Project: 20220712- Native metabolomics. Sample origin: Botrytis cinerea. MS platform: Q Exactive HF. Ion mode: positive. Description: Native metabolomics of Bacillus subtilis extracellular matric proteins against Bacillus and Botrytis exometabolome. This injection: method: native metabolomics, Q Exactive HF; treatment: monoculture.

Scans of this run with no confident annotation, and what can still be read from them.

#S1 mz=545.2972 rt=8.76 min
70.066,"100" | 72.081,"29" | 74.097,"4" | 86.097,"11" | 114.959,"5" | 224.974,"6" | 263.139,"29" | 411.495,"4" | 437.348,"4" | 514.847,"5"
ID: Ion C28H41N4O7+, likely [M+H]+ of C28H40N4O7; structure open. Estimated probability 0.84.
Peak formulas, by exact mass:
- 263.139 C14H19N2O3+
- 86.097 C5H12N+
- 74.097 C4H12N+
- 72.081 C4H10N+
- 70.066 C4H8N+

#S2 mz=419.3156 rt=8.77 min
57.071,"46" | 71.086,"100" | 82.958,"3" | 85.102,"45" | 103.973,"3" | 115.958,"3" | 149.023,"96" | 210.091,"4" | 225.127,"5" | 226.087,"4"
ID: Low-mass fragments fit 149.023 C8H5O3+, 85.102 C6H13+. Commonly read as 149.023 (phthalate), though other structures fit. No confident formula. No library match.

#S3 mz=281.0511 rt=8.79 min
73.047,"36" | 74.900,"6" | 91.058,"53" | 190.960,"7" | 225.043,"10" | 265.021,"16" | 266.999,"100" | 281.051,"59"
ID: Reads as siloxane background ion. Estimated probability 0.95.

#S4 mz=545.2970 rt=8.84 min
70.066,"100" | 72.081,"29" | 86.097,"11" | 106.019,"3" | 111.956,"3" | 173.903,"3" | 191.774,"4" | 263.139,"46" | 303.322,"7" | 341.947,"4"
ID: Ion C28H41N4O7+, likely [M+H]+ of C28H40N4O7; structure open. Estimated probability 0.85.
Peak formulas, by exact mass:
- 263.139 C14H19N2O3+
- 86.097 C5H12N+
- 72.081 C4H10N+
- 70.066 C4H8N+

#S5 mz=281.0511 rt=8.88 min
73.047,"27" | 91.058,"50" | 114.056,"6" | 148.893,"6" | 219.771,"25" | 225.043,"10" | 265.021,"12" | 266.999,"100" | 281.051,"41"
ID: Reads as siloxane background ion. Estimated probability 0.95.

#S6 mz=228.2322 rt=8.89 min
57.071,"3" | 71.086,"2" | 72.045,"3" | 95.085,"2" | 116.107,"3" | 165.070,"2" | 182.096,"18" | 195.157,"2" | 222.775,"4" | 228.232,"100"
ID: Ion formula probably C14H30NO+.

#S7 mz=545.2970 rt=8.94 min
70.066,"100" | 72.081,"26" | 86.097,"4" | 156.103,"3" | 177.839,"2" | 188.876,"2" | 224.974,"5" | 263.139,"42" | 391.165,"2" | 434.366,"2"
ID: Ion formula probably C28H41N4O7+. Estimated probability 0.86.
Peak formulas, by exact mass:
- 263.139 C14H19N2O3+
- 72.081 C4H10N+
- 70.066 C4H8N+

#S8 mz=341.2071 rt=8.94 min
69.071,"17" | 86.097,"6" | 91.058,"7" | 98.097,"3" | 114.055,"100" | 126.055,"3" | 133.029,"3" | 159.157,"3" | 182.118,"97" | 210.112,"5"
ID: Ion C17H29N2O5+, likely [M+H]+ of C17H28N2O5; structure open. Estimated probability 0.89.
Peak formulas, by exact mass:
- 210.112 C11H16NO3+ (loss of C6H13NO2)
- 182.118 C10H16NO2+ (loss of C7H13NO3)
- 114.055 C5H8NO2+
- 86.097 C5H12N+
- 69.071 C5H9+

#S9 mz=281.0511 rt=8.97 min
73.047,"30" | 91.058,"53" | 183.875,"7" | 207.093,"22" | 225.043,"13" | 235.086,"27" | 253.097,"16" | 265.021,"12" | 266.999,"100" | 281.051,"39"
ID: Reads as siloxane background ion. Estimated probability 0.95.

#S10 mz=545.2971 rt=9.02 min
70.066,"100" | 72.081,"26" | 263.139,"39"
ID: Ion formula probably C28H41N4O7+. Estimated probability 0.86.
Peak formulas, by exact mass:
- 263.139 C14H19N2O3+
- 72.081 C4H10N+
- 70.066 C4H8N+

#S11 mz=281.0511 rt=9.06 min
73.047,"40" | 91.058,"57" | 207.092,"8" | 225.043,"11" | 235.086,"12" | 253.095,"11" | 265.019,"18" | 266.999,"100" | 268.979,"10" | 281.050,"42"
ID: Reads as siloxane background ion. Estimated probability 0.95.

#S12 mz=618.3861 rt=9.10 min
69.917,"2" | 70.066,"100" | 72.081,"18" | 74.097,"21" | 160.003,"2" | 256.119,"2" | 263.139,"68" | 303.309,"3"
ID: Low-mass fragments fit 74.097 C4H12N+, 72.081 C4H10N+. No confident formula. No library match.

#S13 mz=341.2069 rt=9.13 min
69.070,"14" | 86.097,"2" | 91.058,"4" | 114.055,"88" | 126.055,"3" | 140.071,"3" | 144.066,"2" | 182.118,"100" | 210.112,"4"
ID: Ion C17H29N2O5+, likely [M+H]+ of C17H28N2O5; structure open. Estimated probability 0.89.
Peak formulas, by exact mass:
- 182.118 C10H16NO2+ (loss of C7H13NO3)
- 114.055 C5H8NO2+
- 69.070 C5H9+

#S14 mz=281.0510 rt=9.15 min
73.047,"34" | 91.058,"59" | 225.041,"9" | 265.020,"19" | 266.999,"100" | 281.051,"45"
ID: Reads as siloxane background ion. Estimated probability 0.95.

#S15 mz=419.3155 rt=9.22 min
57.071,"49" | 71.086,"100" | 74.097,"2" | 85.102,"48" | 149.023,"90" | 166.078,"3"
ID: Low-mass fragments fit 149.023 C8H5O3+, 85.102 C6H13+, 71.086 C5H11+. Commonly read as 149.023 (phthalate), though other structures fit. No confident formula. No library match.

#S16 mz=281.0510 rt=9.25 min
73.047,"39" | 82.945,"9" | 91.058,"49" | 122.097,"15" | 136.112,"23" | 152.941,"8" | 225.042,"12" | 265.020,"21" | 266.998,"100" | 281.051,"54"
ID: Reads as siloxane background ion. Estimated probability 0.95.

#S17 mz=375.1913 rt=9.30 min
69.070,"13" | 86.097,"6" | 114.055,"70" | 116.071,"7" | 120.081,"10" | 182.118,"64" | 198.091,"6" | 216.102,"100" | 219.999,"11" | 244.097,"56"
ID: Ion C20H27N2O5+, likely [M+H]+ of C20H26N2O5; structure open. Estimated probability 0.82.
Peak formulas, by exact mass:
- 244.097 C14H14NO3+ (loss of C6H13NO2)
- 216.102 C13H14NO2+ (loss of C7H13NO3)
- 198.091 C13H12NO+ (loss of C7H15NO4)
- 182.118 C10H16NO2+ (loss of C10H11NO3)
- 120.081 C8H10N+
- 116.071 C5H10NO2+
- 114.055 C5H8NO2+
- 86.097 C5H12N+
- 69.070 C5H9+

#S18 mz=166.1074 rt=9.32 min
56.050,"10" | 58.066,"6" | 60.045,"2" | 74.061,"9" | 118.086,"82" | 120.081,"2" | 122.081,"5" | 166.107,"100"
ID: [M+H]+ of C6H15NO4; best candidate, uncertain: 2-hydroxy-N,N-bis(2-hydroxyethyl)ethanamine oxide, [O-][N+](CCO)(CCO)CCO. Likely class: Organonitrogen compounds. Estimated probability 0.63.
Peak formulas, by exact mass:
- 166.107 precursor
- 122.081 C4H12NO3+ (loss of C2H4O)
- 118.086 C5H12NO2+ (loss of CH4O2)
- 74.061 C3H8NO+ (loss of C3H8O3)
- 58.066 C3H8N+ (loss of C3H8O4)
- 56.050 C3H6N+ (loss of C3H10O4)
Chance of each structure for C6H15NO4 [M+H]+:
- 2-hydroxy-N,N-bis(2-hydroxyethyl)ethanamine oxide, [O-][N+](CCO)(CCO)CCO: 63%
- other: 37%

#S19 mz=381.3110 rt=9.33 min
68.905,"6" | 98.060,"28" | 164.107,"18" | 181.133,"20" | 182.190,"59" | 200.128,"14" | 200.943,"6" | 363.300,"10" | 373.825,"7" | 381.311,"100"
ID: Ion C22H41N2O3+, likely [M+H]+ of C22H40N2O3; structure open. Estimated probability 0.84.
Peak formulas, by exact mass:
- 381.311 precursor
- 200.128 C10H18NO3+ (loss of C12H23N)
- 182.190 C12H24N+ (loss of C10H17NO3)
- 181.133 C10H17N2O+
- 164.107 C10H14NO+
- 98.060 C5H8NO+
Chance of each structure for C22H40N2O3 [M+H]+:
- CC1(C)CC2(CC(C)(C)N1O)OC1(CCCCCCCCCCC1)NC2=O: 29%
- CC1(C)CC2(CC(C)(CO)N1)OC1(CCCCCCCCCCC1)NC2=O (in silico): 4%
- other: 67%

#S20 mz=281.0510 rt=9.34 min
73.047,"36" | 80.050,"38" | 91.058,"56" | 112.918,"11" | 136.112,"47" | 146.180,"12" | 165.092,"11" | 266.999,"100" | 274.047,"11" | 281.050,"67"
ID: Reads as siloxane background ion. Estimated probability 0.95.

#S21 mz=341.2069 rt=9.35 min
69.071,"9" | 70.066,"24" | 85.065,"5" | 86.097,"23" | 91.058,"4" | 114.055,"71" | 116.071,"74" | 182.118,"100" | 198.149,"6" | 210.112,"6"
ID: Ion C17H29N2O5+, likely [M+H]+ of C17H28N2O5; structure open. Likely class: Carboxylic acids and derivatives. Estimated probability 0.89.
Peak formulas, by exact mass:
- 210.112 C11H16NO3+ (loss of C6H13NO2)
- 198.149 C11H20NO2+ (loss of C6H9NO3)
- 182.118 C10H16NO2+ (loss of C7H13NO3)
- 116.071 C5H10NO2+
- 114.055 C5H8NO2+
- 86.097 C5H12N+
- 85.065 C5H9O+
- 70.066 C4H8N+
- 69.071 C5H9+

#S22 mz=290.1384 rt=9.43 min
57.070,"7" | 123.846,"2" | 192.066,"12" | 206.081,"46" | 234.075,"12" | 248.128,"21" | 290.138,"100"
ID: Ion C16H20NO4+, likely [M+H]+ of C16H19NO4; structure open. Estimated probability 0.88.
Peak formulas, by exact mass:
- 290.138 precursor
- 248.128 C14H18NO3+ (loss of C2H2O)
- 206.081 C11H12NO3+ (loss of C5H8O)
- 192.066 C10H10NO3+ (loss of C6H10O)
- 57.070 C4H9+

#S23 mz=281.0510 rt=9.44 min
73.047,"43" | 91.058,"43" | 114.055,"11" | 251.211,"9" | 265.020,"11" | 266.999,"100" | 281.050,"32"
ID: Reads as siloxane background ion. Estimated probability 0.95.

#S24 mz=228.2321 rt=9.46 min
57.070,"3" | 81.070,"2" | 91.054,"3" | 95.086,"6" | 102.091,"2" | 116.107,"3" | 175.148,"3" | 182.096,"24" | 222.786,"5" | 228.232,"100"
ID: Ion C14H30NO+, likely [M+H]+ of C14H29NO; structure open.

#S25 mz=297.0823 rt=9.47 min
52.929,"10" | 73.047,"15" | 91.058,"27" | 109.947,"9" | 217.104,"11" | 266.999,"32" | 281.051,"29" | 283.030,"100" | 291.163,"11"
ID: Reads as iron adduct ion (FeC10H25O4S+). Estimated probability 0.68.

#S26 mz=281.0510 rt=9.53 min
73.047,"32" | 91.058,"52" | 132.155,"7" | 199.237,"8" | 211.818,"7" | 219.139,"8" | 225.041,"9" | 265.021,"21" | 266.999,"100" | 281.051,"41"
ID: Reads as siloxane background ion. Estimated probability 0.95.

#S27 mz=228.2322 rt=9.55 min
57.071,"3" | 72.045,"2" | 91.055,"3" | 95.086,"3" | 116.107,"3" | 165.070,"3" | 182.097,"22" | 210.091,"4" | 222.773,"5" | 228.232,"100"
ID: Ion formula probably C14H30NO+.

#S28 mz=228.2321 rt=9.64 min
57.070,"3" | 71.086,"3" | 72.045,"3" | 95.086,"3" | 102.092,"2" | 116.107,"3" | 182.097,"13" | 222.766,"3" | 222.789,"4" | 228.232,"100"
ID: Ion formula probably C14H30NO+.

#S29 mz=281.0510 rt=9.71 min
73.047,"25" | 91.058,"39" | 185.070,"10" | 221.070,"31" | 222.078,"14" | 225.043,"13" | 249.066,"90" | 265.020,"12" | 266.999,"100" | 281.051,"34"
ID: Reads as siloxane background ion. This scan alone may not settle the call. Estimated probability 0.93.

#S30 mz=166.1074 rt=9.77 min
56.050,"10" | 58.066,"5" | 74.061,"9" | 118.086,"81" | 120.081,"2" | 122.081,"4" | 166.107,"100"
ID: [M+H]+ of C6H15NO4; best candidate, uncertain: 2-hydroxy-N,N-bis(2-hydroxyethyl)ethanamine oxide, [O-][N+](CCO)(CCO)CCO. Likely class: Organonitrogen compounds. Estimated probability 0.63.
Peak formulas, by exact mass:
- 166.107 precursor
- 122.081 C4H12NO3+ (loss of C2H4O)
- 118.086 C5H12NO2+ (loss of CH4O2)
- 74.061 C3H8NO+ (loss of C3H8O3)
- 58.066 C3H8N+ (loss of C3H8O4)
- 56.050 C3H6N+ (loss of C3H10O4)
Chance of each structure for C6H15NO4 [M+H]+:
- 2-hydroxy-N,N-bis(2-hydroxyethyl)ethanamine oxide, [O-][N+](CCO)(CCO)CCO: 63%
- other: 37%

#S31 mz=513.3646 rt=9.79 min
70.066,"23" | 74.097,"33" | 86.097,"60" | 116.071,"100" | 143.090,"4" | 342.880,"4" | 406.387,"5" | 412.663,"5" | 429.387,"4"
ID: Low-mass fragments fit 116.071 C5H10NO2+, 86.097 C5H12N+, 70.066 C4H8N+. Commonly read as 86.097 (leucine or isoleucine immonium), 70.066 (proline immonium), though other structures fit. No confident formula. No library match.

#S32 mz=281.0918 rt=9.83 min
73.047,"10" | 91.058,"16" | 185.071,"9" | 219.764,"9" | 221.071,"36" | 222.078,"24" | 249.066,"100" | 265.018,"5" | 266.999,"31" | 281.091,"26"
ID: Likely methyl (E)-4-oxo-4-(9H-pyrido[3,4-b]indol-1-yl)but-2-enoate, COC(=O)C=CC(=O)c1nccc2c1[nH]c1ccccc12 (C16H12N2O3, [M+H]+). Likely class: Harmala alkaloids. Estimated probability 0.71.
Peak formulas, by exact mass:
- 281.091 precursor
- 249.066 C15H9N2O2+ (loss of CH4O)
- 222.078 C14H10N2O+•
- 221.071 C14H9N2O+ (*C=CC(=O)c1nccc2c1[nH]c1ccccc12)
- 185.071 C11H9N2O+ (loss of C5H4O2)
Chance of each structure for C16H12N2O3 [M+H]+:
- methyl (E)-4-oxo-4-(9H-pyrido[3,4-b]indol-1-yl)but-2-enoate, COC(=O)C=CC(=O)c1nccc2c1[nH]c1ccccc12: 71%
- other: 29%

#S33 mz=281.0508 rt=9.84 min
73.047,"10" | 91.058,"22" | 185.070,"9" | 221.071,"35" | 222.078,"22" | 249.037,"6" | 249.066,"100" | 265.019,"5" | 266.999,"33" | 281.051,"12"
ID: Reads as siloxane background ion. This scan alone may not settle the call. Estimated probability 0.93.

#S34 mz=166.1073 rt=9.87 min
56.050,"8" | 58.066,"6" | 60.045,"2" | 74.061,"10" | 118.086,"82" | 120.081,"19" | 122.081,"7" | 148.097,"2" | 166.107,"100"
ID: [M+H]+ of C6H15NO4; best candidate, uncertain: 2-hydroxy-N,N-bis(2-hydroxyethyl)ethanamine oxide, [O-][N+](CCO)(CCO)CCO. Likely class: Organonitrogen compounds. Estimated probability 0.63.
Peak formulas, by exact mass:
- 166.107 precursor
- 122.081 C4H12NO3+ (loss of C2H4O)
- 118.086 C5H12NO2+ (loss of CH4O2)
- 74.061 C3H8NO+ (loss of C3H8O3)
- 58.066 C3H8N+ (loss of C3H8O4)
- 56.050 C3H6N+ (loss of C3H10O4)
Chance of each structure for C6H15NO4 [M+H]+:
- 2-hydroxy-N,N-bis(2-hydroxyethyl)ethanamine oxide, [O-][N+](CCO)(CCO)CCO: 63%
- other: 37%
